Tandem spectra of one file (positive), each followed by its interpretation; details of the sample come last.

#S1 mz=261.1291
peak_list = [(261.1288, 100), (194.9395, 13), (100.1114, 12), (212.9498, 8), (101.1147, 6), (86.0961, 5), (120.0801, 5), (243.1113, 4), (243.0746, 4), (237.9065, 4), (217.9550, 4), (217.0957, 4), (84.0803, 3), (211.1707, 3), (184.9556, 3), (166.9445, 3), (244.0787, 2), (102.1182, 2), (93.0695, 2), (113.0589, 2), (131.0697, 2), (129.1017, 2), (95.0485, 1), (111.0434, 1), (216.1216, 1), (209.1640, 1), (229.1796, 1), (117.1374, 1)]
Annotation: By mass alone: 95.0485 C6H7O+, 93.0695 C7H9+. No formula scored well. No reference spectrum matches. RT = 2.4 min

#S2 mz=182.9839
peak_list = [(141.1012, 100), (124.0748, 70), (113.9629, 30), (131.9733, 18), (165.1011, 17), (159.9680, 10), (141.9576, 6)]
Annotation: Likely iron adduct ion: FeC5H7N2O2+. A better scan would help confirm this. (p = 0.89). RT = 2.0 min

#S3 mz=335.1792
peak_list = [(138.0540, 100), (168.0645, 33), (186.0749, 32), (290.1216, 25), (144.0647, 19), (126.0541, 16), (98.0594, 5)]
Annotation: Tentative composition C14H27N2O7+. Likely class: Organooxygen compounds. (p = 0.77). RT = 2.4 min.
Peak formulas, by exact mass: m/z 98.0594 C5H8NO+; m/z 126.0541 C6H8NO2+; m/z 138.0540 C7H8NO2+ (C7H19NO5 lost); m/z 144.0647 C6H10NO3+ (C8H17NO4 lost); m/z 168.0645 C8H10NO3+ (C6H17NO4 lost); m/z 186.0749 C8H12NO4+ (C6H15NO3 lost); m/z 290.1216 C12H20NO7+ (C2H7N lost)

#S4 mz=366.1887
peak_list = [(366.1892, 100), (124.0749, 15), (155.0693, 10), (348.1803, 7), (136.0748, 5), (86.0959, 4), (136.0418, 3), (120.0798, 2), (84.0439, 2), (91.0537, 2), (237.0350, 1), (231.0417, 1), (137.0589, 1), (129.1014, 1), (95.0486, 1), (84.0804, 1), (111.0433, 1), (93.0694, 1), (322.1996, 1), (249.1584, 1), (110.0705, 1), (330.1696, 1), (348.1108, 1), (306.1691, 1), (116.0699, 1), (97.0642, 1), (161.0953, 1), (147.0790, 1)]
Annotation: Tentative composition C19H28NO6+. (p = 0.75). RT = 2.2 min.
Peak formulas, by exact mass: m/z 84.0439 C4H6NO+; m/z 84.0804 C5H10N+; m/z 86.0959 C5H12N+; m/z 91.0537 C7H7+; m/z 93.0694 C7H9+; m/z 95.0486 C6H7O+; m/z 97.0642 C6H9O+; m/z 111.0433 C6H7O2+; m/z 116.0699 C5H10NO2+; m/z 120.0798 C8H10N+; m/z 124.0749 C7H10NO+; m/z 136.0748 C8H10NO+; m/z 137.0589 C8H9O2+; m/z 147.0790 C10H11O+; m/z 155.0693 C8H11O3+; m/z 161.0953 C11H13O+; m/z 322.1996 C18H28NO4+ (CO2 lost); m/z 366.1892 C19H28NO6+ precursor

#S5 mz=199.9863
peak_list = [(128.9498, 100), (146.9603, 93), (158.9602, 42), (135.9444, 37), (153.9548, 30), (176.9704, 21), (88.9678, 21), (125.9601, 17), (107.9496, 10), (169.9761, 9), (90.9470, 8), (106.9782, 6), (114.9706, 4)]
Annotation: Likely inorganic or metal-containing ion. (p = 0.80). RT = 2.2 min

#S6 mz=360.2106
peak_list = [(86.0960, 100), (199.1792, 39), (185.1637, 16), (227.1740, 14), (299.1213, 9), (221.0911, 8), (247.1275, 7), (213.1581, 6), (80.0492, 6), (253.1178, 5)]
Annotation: Ion C16H30N3O6+, likely [M+H]+ of C16H29N3O6; structure open. (p = 0.95). RT = 2.1 min.
Peak formulas, by exact mass: m/z 80.0492 C5H6N+; m/z 86.0960 C5H12N+; m/z 185.1637 C10H21N2O+ (C6H9NO5 lost); m/z 199.1792 C11H23N2O+ (C5H7NO5 lost); m/z 213.1581 C11H21N2O2+ (C5H9NO4 lost); m/z 227.1740 C12H23N2O2+ (C4H7NO4 lost); m/z 247.1275 C10H19N2O5+ (C6H11NO lost)
Chance of each structure for C16H29N3O6 [M+H]+: Ile-Ile-Asp, CCC(C)C(N)C(=O)NC(C(=O)NC(CC(=O)O)C(=O)O)C(C)CC, p=0.11; Ile-Leu-Asp, CCC(C)C(N)C(=O)NC(CC(C)C)C(=O)NC(CC(=O)O)C(=O)O, p=0.09; Leu-Ile-Asp, CCC(C)C(NC(=O)C(N)CC(C)C)C(=O)NC(CC(=O)O)C(=O)O, p=0.08; Leu-Leu-Asp, CC(C)CC(N)C(=O)NC(CC(C)C)C(=O)NC(CC(=O)O)C(=O)O, p=0.06; not listed, p=0.66

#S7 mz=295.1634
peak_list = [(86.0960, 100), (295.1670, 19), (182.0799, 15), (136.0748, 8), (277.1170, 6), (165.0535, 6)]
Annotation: [M+H]+ of C15H22N2O4; a weak lead is H-Leu-Tyr-OH, CC(C)CC(N)C(=O)NC(Cc1ccc(O)cc1)C(=O)O or something close to it. Likely class: Carboxylic acids and derivatives. (p = 0.55). RT = 2.1 min.
Peak formulas, by exact mass: m/z 86.0960 C5H12N+; m/z 136.0748 C8H10NO+ (C7H13NO3 lost); m/z 165.0535 C9H9O3+ (C6H14N2O lost); m/z 182.0799 C9H12NO3+ (C6H11NO lost)
Chance of each structure for C15H22N2O4 [M+H]+: H-Leu-Tyr-OH, CC(C)CC(N)C(=O)NC(Cc1ccc(O)cc1)C(=O)O, p=0.55; Ile-Tyr, CCC(C)C(N)C(=O)NC(Cc1ccc(O)cc1)C(=O)O, p=0.11; not listed, p=0.34

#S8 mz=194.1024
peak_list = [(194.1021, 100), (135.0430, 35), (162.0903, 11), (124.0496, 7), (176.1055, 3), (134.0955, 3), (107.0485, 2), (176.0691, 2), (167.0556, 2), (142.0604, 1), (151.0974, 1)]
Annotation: Tentative composition C8H12N5O+. This spectrum alone may not be enough to confirm it. RT = 2.0 min

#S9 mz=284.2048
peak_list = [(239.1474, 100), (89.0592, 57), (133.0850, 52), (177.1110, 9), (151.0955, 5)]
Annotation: Tentatively 3,6,9,12,15-Pentaoxaheptadecan-1-ol, CCOCCOCCOCCOCCOCCO (C12H26O6, [M+NH4]+). Likely class: Organooxygen compounds. (p = 0.55). RT = 2.3 min.
Peak formulas, by exact mass: m/z 89.0592 C4H9O2+ (C8H21NO4 lost); m/z 133.0850 C6H13O3+ (C6H17NO3 lost); m/z 151.0955 C6H15O4+ (C6H15NO2 lost); m/z 239.1474 C10H23O6+ (C2H7N lost)
Chance of each structure for C12H26O6 [M+NH4]+: 3,6,9,12,15-Pentaoxaheptadecan-1-ol, CCOCCOCCOCCOCCOCCO, p=0.55; not listed, p=0.45

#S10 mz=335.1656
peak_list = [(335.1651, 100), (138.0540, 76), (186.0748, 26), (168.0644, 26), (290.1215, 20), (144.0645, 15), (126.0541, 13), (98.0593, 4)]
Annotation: Ion formula C13H28NaO8+; adduct and structure open. This ion alone may not settle the call. RT = 2.4 min

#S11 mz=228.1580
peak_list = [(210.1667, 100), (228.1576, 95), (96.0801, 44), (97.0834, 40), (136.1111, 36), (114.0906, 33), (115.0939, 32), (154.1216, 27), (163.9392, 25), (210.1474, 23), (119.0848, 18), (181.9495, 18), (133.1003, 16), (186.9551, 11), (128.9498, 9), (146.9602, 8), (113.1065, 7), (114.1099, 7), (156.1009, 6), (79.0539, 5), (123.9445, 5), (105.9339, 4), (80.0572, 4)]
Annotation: Tentative composition C12H22NO3+. This spectrum alone may not be enough to confirm it. RT = 2.2 min

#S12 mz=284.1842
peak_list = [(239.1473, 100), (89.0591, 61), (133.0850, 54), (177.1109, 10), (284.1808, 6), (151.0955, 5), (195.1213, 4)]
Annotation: By mass alone: 151.0955 C6H15O4+, 133.0850 C6H13O3+, 89.0591 C4H9O2+. Possible markers: 133.0850 (polyethylene glycol unit), 89.0591 (polyethylene glycol unit). No formula scored well. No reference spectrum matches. RT = 2.2 min

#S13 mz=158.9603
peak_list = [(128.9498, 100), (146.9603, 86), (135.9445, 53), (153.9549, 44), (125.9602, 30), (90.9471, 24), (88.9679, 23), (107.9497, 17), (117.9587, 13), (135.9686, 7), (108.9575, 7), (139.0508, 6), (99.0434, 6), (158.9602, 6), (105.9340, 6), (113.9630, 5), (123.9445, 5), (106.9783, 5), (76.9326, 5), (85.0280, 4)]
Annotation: Likely inorganic or metal-containing ion. (p = 0.80). RT = 2.3 min

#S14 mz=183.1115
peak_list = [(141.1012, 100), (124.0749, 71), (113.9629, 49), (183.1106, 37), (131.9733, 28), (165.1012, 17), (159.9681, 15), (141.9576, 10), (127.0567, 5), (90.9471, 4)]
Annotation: Ion C9H15N2O2+, likely [M+H]+ of C9H14N2O2; structure open. (p = 0.77). RT = 2.0 min.
Peak formulas, by exact mass: m/z 124.0749 C7H10NO+ (C2H5NO lost); m/z 141.1012 C7H13N2O+ (C2H2O lost); m/z 165.1012 C9H13N2O+ (H2O lost); m/z 183.1106 C9H15N2O2+ precursor

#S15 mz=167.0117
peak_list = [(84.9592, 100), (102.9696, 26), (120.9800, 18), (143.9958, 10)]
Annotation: Likely inorganic or metal-containing ion. (p = 0.80). RT = 2.2 min

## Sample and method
Source given for the study: environmental samples
Instrument: Q Exactive
Bloom: 3
Material: seawater dissolved organic matter
Setting: BEAST 2018 mesocosm experiment
Extract: PPL solid-phase extraction
Title: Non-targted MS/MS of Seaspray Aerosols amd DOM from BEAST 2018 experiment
